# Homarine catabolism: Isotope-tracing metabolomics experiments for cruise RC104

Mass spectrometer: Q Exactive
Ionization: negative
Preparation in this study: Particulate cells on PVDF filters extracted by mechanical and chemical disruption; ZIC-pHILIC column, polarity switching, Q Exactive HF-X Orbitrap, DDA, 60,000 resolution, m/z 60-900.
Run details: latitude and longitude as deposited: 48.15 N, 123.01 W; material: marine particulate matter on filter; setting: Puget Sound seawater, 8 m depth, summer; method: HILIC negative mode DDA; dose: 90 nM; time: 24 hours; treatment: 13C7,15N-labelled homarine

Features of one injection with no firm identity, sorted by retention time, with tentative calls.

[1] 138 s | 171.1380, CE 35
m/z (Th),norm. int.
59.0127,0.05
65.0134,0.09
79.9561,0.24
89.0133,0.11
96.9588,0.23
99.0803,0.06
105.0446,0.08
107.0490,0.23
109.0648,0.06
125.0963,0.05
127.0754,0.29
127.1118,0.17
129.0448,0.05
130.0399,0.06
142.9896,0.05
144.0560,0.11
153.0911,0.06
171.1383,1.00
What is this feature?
Ion formula probably C10H19O2-. The call may need more than this one scan. The spectrum may be mixed.

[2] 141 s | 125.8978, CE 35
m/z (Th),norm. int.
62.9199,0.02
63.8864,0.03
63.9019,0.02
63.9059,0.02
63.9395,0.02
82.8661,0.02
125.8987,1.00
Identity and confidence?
Likely inorganic or metal-containing ion. Estimated probability 0.65.

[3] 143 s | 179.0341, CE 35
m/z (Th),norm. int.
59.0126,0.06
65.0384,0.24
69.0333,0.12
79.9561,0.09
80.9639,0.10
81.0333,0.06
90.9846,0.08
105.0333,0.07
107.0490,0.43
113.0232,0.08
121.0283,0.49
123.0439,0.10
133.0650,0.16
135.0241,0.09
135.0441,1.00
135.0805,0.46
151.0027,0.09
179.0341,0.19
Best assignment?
Ion formula probably C9H7O4-.

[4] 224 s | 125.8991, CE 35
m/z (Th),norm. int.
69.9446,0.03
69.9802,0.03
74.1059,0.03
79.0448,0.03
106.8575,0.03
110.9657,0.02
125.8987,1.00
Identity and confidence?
Likely inorganic or metal-containing ion. Estimated probability 0.65.

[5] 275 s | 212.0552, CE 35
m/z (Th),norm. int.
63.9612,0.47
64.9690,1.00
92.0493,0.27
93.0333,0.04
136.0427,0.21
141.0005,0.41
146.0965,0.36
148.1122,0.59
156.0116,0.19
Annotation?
Ion formula probably C9H10NO5-. The call may need more than this one scan. The spectrum may be mixed.

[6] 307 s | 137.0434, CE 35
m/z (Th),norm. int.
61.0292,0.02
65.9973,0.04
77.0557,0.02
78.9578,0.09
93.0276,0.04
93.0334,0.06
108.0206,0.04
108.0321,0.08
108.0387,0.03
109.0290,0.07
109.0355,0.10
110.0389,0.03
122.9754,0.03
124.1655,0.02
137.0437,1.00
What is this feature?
By mass alone: 61.0292 C2H5O2-. The spectrum may be mixed.

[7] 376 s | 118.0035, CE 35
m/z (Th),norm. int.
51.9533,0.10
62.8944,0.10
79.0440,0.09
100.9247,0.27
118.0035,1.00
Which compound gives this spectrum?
Likely inorganic or metal-containing ion. Estimated probability 0.65.

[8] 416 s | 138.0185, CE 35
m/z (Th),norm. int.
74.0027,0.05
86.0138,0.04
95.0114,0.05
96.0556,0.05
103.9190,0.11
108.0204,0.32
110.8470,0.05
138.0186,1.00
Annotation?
Mass differences fit CH2O2 + H2O to 74.0027. By mass alone: 108.0204 C4H2N3O-.
